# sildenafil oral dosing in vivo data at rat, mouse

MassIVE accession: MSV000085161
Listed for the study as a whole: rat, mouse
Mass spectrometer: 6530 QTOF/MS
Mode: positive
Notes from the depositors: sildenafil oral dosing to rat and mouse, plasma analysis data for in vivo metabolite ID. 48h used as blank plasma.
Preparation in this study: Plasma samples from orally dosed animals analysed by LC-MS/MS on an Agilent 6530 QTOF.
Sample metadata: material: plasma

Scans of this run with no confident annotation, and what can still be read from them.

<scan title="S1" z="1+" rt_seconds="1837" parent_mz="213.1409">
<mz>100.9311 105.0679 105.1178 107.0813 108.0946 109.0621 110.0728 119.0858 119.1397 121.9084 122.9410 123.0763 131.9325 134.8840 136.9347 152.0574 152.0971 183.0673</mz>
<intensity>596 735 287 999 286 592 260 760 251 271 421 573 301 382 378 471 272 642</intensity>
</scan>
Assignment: No confident formula. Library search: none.

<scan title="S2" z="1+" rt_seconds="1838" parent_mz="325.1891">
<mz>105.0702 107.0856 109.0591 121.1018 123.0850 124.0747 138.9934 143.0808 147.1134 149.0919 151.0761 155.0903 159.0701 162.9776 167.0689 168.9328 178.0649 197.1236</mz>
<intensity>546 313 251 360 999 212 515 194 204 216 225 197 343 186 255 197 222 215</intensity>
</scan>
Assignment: Small ions: 151.0761 C9H11O2+, 149.0919 C5H13N2O3+, 143.0808 C6H11N2O2+, 121.1018 C9H13+, 107.0856 C8H11+, 105.0702 C8H9+. No confident formula. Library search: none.

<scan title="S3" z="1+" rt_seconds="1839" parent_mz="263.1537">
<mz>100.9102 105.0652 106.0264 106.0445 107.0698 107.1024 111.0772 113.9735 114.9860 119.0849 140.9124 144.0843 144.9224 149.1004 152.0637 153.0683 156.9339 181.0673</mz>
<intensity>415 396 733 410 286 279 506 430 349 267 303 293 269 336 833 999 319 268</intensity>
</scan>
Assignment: Small ions: 119.0849 C9H11+, 105.0652 C3H9N2O2+. No confident formula. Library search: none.
